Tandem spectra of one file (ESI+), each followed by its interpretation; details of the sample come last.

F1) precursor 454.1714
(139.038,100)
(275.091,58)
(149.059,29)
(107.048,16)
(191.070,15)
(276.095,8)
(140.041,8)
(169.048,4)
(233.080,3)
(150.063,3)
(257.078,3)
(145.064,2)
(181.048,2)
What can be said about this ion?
Likely OCC1OC(Oc2cc(O)c3c(c2)OC(c2ccc(O)cc2)C(O)C3)C(O)C(O)C1O or a close isomer (C21H24O10, [M+NH4]+). (p = 0.90). Retention 150 s.
Fragment ions: 275.091 = C15H15O5+ loss of C6H13NO5 | 191.070 = C11H11O3+ | 169.048 = C8H9O4+ | 149.059 = C9H9O2+ | 139.038 = C7H7O3+ | 107.048 = C7H7O+
Candidates for C21H24O10 [M+NH4]+, with the chance of each: 25% OCC1OC(Oc2cc(O)c3c(c2)OC(c2ccc(O)cc2)C(O)C3)C(O)C(O)C1O | 4% O=C(Cc1ccc(O)cc1)Cc1c(O)cc(O)cc1OC1OC(CO)C(O)C(O)C1O | 71% other

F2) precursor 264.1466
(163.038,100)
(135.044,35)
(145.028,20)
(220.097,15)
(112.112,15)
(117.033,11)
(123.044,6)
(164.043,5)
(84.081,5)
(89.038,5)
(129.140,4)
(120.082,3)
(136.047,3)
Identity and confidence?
By mass alone: 112.112 C7H14N+, 84.081 C5H10N+. Retention 153 s.

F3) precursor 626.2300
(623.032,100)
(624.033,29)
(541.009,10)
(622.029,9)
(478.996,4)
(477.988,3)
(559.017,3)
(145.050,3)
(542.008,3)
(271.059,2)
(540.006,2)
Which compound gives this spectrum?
Tentative composition C25H40NO17+. Some main peaks are unassigned, so the spectrum may be mixed. Retention 153 s.

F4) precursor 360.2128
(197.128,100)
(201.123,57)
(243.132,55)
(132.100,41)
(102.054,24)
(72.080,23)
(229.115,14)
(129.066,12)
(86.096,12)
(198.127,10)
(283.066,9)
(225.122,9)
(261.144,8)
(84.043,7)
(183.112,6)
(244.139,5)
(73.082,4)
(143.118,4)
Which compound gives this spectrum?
Tentatively Glu-Leu-Val, CC(C)CC(NC(=O)C(N)CCC(=O)O)C(=O)NC(C(=O)O)C(C)C or a related isomer (C16H29N3O6, [M+H]+). (p = 0.51). Retention 159 s.
Fragment ions: 261.144 = C11H21N2O5+ loss of C5H9NO | 243.132 = C11H19N2O4+ loss of C5H11NO2 | 229.115 = C10H17N2O4+ loss of C6H13NO2 | 225.122 = C11H17N2O3+ loss of C5H13NO3 | 201.123 = C9H17N2O3+ loss of C7H13NO3 | 198.127 = C14H16N+ loss of C2H14N2O6 | 197.128 = C10H17N2O2+ loss of C6H13NO4 | 183.112 = C9H15N2O2+ loss of C7H15NO4 | 143.118 = C7H15N2O+ | 132.100 = C6H14NO2+ | 129.066 = C5H9N2O2+ | 102.054 = C4H8NO2+ | 86.096 = C5H12N+ | 84.043 = C4H6NO+ | 72.080 = C4H10N+
Candidates for C16H29N3O6 [M+H]+, with the chance of each: 11% Val-Glu-Leu, CC(C)CC(NC(=O)C(CCC(=O)O)NC(=O)C(N)C(C)C)C(=O)O | 6% Glu-Leu-Val, CC(C)CC(NC(=O)C(N)CCC(=O)O)C(=O)NC(C(=O)O)C(C)C | 6% Val-Glu-Ile, CCC(C)C(NC(=O)C(CCC(=O)O)NC(=O)C(N)C(C)C)C(=O)O | 4% Glu-Val-Leu, CC(C)CC(NC(=O)C(NC(=O)C(N)CCC(=O)O)C(C)C)C(=O)O | 3% Glu-Ile-Val, CCC(C)C(NC(=O)C(N)CCC(=O)O)C(=O)NC(C(=O)O)C(C)C | 70% other

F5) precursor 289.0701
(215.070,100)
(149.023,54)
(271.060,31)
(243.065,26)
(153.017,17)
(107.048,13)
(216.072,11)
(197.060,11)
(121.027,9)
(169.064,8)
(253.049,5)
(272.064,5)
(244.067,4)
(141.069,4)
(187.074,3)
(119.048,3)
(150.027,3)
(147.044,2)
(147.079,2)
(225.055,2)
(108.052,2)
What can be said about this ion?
Likely Dihydrokaempferol, O=C1c2c(O)cc(O)cc2OC(c2ccc(O)cc2)C1O or a close isomer (C15H12O6, [M+H]+). (p = 0.70). Retention 161 s.
Fragment ions: 271.060 = C15H11O5+ loss of H2O | 253.049 = C15H9O4+ loss of 2 H2O | 243.065 = C14H11O4+ loss of CH2O2 | 215.070 = C13H11O3+ loss of C2H2O3 | 197.060 = C13H9O2+ loss of C2H4O4 | 169.064 = C12H9O+ loss of C3H4O5 | 153.017 = C7H5O4+ loss of C8H8O2 | 149.023 = C8H5O3+ loss of C7H8O3 | 121.027 = C7H5O2+ loss of C8H8O4 | 107.048 = C7H7O+ loss of C8H6O5

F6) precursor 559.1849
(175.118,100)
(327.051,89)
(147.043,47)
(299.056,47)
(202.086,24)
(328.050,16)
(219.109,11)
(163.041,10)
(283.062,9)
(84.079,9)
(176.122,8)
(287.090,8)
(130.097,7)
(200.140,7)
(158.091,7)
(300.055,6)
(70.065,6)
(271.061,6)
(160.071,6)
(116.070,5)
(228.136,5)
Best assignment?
By mass alone: 116.070 C5H10NO2+, 84.079 C5H10N+, 70.065 C4H8N+. Retention 163 s.

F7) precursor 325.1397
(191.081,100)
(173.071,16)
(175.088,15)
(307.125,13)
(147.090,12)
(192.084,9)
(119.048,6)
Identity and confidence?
[M+H]+ of C15H20N2O6, probably Quinoxalinedione + 2Methyl +, Cc1cc2[nH]c(=O)c(=O)n(CC(O)C(O)C(O)CO)c2cc1C. (p = 0.79). Retention 164 s.
Fragment ions: 307.125 = C15H19N2O5+ loss of H2O | 191.081 = C10H11N2O2+ (*n1c(=O)c(=O)[nH]c2cc(C)c(C)cc21) | 173.071 = C10H9N2O+ loss of C5H12O5 | 147.090 = C9H11N2+ loss of C6H10O6 | 119.048 = C8H7O+
Candidates for C15H20N2O6 [M+H]+, with the chance of each: 79% Quinoxalinedione + 2Methyl +, Cc1cc2[nH]c(=O)c(=O)n(CC(O)C(O)C(O)CO)c2cc1C | 5% Cc1cc2[nH]c(=O)c(=O)[nH]c2c(CC(O)C(O)C(O)CO)c1C | 16% other

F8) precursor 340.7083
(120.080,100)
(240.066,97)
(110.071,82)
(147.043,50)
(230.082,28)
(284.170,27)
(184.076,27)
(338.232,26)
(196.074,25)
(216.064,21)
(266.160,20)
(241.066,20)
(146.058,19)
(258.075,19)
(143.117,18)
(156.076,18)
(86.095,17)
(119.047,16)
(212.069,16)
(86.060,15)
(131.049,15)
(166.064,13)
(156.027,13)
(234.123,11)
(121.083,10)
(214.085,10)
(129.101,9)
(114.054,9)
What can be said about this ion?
By mass alone: 120.080 C8H10N+, 86.095 C5H12N+, 86.060 C4H8NO+. Retention 166 s.

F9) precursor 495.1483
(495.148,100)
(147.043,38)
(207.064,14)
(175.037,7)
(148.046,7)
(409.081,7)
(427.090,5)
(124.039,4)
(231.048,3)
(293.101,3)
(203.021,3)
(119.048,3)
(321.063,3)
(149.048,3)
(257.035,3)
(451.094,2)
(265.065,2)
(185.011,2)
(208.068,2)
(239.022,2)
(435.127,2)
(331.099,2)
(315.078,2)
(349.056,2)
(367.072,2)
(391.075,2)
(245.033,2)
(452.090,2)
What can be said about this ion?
Ion C21H28NaO12+, likely [M+Na]+ of C21H28O12; structure open. This ion alone may not settle the call. (p = 0.83). Retention 173 s.
Fragment ions: 495.148 = precursor | 293.101 = C15H17O6+ | 207.064 = C11H11O4+ | 175.037 = C10H7O3+ | 147.043 = C9H7O2+ | 119.048 = C8H7O+

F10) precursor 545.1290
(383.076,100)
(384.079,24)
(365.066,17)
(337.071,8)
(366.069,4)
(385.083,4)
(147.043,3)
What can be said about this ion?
Neutral losses: C6H10O5 to 383.076, C6H12O6 to 365.066. Retention 186 s.

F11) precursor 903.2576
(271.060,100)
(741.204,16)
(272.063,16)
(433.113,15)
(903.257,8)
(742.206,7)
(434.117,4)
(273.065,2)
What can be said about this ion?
Ion C42H47O22+, likely [M]+ of C42H47O22; structure open. Class: Flavonoids. (p = 0.92). Retention 187 s.
Fragment ions: 903.257 = precursor | 271.060 = C15H11O5+
Candidates, with the chance of each: 5% O=C(C=Cc1ccc(O)cc1)OCC1OC(Oc2cc3c(OC4OC(CO)C(O)C(O)C4O)cc(=O)cc-3oc2-c2ccc(O)cc2)C(OC2OC(CO)C(O)C(O)C2O)C(O)C1O as [M+H]+ | 5% O=C(C=Cc1ccc(O)cc1)OCC1OC(OC2C(Oc3cc4c(OC5OC(CO)C(O)C(O)C5O)cc(O)cc4[o+]c3-c3ccc(O)cc3)OC(CO)C(O)C2O)C(O)C(O)C1O as [M]+ | 90% other

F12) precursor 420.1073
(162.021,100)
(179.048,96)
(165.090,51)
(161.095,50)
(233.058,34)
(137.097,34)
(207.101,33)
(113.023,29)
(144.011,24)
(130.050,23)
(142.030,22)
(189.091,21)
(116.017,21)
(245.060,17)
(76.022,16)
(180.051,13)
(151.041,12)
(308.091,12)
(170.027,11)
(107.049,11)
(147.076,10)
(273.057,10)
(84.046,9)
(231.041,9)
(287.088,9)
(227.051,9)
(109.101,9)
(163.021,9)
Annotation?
Ion C15H22N3O9S+, likely [M+H]+ of C15H21N3O9S; structure open. (p = 0.88). Retention 190 s.
Fragment ions: 308.091 = C10H18N3O6S+ loss of C5H4O3 | 231.041 = C8H11N2O4S+ loss of C7H11NO5 | 207.101 = C12H15O3+ | 189.091 = C12H13O2+ | 170.027 = C7H8NO2S+ | 165.090 = C10H13O2+ | 163.021 = C9H7OS+ | 162.021 = C5H8NO3S+ | 161.095 = C11H13O+ | 151.041 = C5H11O3S+ | 147.076 = C5H11N2O3+ | 144.011 = C5H6NO2S+ | 142.030 = C6H8NOS+ | 137.097 = C9H13O+ | 130.050 = C5H8NO3+ | 116.017 = C4H6NOS+ | 113.023 = C5H5O3+ | 109.101 = C8H13+ | 107.049 = C7H7O+ | 76.022 = C2H6NS+

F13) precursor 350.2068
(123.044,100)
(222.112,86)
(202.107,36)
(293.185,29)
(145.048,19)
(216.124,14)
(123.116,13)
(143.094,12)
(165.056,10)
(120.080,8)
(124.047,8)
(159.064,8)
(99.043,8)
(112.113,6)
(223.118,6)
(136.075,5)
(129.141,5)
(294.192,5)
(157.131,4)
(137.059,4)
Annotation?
Candidate ion formulas, none certain: C18H28N3O4+, score 0.28. Retention 192 s.

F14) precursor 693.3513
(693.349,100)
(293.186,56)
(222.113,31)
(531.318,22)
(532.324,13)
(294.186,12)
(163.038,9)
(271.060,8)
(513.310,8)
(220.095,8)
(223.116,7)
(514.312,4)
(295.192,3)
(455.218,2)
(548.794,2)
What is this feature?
[M+H]+ of C37H48N4O9, probably O=C(C=Cc1ccc(O)c(O)c1)NCCCN(CCCCNCCCNC(=O)CCc1ccc(O)c(O)c1)C(=O)CCc1ccc(O)c(O)c1. (p = 0.73). Retention 197 s.
Fragment ions: 693.349 = precursor | 294.186 = C20H24NO+ | 222.113 = C12H16NO3+ | 220.095 = C12H14NO3+ | 163.038 = C9H7O3+ caffeoyl acylium
Candidates for C37H48N4O9 [M+H]+, with the chance of each: 73% O=C(C=Cc1ccc(O)c(O)c1)NCCCN(CCCCNCCCNC(=O)CCc1ccc(O)c(O)c1)C(=O)CCc1ccc(O)c(O)c1 | 27% other

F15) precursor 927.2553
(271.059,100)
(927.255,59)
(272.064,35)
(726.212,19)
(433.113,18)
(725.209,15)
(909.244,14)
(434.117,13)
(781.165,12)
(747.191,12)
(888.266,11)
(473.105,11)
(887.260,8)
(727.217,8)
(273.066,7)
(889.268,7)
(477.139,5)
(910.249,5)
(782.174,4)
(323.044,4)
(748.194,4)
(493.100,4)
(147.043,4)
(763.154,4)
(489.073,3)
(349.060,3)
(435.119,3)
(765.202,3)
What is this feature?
Tentative composition C42H48NaO22+. This ion alone may not settle the call. (p = 0.70). Retention 199 s.
Fragment ions: 927.255 = precursor | 909.244 = C42H46NaO21+ loss of H2O | 271.059 = C15H11O5+

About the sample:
Organism: Solanum tuberosum
Acquired on: maXis
Preparation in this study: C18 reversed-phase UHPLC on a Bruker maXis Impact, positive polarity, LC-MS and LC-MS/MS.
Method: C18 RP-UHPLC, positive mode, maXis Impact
Project: Food potato 2018
